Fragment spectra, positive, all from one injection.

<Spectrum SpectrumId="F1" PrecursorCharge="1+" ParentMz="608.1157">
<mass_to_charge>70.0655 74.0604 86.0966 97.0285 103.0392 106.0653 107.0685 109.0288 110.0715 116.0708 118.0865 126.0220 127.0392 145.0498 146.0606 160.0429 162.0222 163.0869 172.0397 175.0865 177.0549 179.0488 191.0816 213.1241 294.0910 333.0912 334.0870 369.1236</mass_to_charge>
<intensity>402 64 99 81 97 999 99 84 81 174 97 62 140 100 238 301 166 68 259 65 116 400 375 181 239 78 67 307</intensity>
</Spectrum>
Low-mass fragments fit 145.0498 C6H9O4+, 127.0392 C6H7O3+, 118.0865 C5H12NO2+, 116.0708 C5H10NO2+, 110.0715 C5H8N3+, 109.0288 C6H5O2+, 106.0653 C7H8N+, 103.0392 C4H7O3+, 97.0285 C5H5O2+, 86.0966 C5H12N+, 74.0604 C3H8NO+, 70.0655 C4H8N+. Commonly read as 70.0655 (proline immonium), though other structures fit. No confident formula. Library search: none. It comes off at 2.3 min.

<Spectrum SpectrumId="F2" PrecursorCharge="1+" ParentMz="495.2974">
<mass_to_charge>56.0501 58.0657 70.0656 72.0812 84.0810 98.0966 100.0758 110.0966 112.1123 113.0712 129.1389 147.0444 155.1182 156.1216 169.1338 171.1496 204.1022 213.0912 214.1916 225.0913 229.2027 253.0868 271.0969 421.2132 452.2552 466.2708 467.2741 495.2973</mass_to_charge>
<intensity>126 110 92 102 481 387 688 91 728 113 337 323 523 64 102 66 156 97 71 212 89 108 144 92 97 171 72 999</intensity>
<ann>"C3H6N+" "C3H8N+" "C4H8N+" "C4H10N+" "C5H10N+" "C6H12N+" "C5H10NO+" "C7H12N+" "C7H14N+" "C5H9N2O+" "C7H17N2+" "C9H7O2+" "C8H15N2O+" "" "C9H17N2O+" "C9H19N2O+" "C12H14NO2+" "C14H13O2+" "C11H24N3O+" "C15H13O2+" "C11H25N4O+" "C16H13O3+" "C16H15O4+" "C25H29N2O4+ (loss of C3H10N2)" "C26H34N3O4+ (loss of C2H5N)" "C27H36N3O4+ (loss of CH3N)" "" "C28H39N4O4+ (precursor)"</ann>
</Spectrum>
[M+H]+ of C28H38N4O4; a weak lead is O=C1CC(c2ccc(O)cc2)NCCCNCCCCN(C(=O)C=Cc2ccc(O)cc2)CCCN1 or something close to it. It comes off at 2.3 min.
Structure candidates for C28H38N4O4 [M+H]+, most likely first: 40% O=C1CC(c2ccc(O)cc2)NCCCNCCCCN(C(=O)C=Cc2ccc(O)cc2)CCCN1; 60% not listed

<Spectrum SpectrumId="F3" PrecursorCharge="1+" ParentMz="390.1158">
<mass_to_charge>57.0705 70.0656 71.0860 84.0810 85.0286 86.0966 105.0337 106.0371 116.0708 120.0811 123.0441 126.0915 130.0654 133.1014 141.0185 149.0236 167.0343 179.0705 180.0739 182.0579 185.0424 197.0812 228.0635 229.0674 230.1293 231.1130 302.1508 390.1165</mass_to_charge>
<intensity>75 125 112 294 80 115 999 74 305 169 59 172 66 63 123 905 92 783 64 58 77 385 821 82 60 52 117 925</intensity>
<ann>"C4H9+" "C4H8N+" "C5H11+" "C5H10N+" "C4H5O2+" "C5H12N+" "C7H5O+" "" "C5H10NO2+" "C8H10N+" "C7H7O2+" "C7H12NO+" "C9H8N+" "C10H13+" "C6H5O4+" "C8H5O3+" "C8H7O4+" "C10H11O3+" "" "C10H9NNaO+" "C6H10NaO5+" "C10H13O4+" "C11H11NNaO3+" "" "" "" "" "C17H21NNaO8+ (precursor)"</ann>
</Spectrum>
Likely formula C17H21NO8 ([M+Na]+, ion C17H21NNaO8+). Another ion of the same compound would help confirm this. It comes off at 2.4 min.

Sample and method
Source: Mus musculus
MS platform: Q Exactive
Preparation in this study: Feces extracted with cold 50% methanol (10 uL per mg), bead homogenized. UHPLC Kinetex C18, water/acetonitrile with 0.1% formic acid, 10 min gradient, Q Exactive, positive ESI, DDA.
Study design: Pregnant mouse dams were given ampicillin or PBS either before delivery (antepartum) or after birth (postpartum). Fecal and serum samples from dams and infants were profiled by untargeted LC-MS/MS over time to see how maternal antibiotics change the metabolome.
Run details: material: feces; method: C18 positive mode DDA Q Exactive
Project: Maternal Infant Mouse Antibiotics
Tags: antibiotics, milk
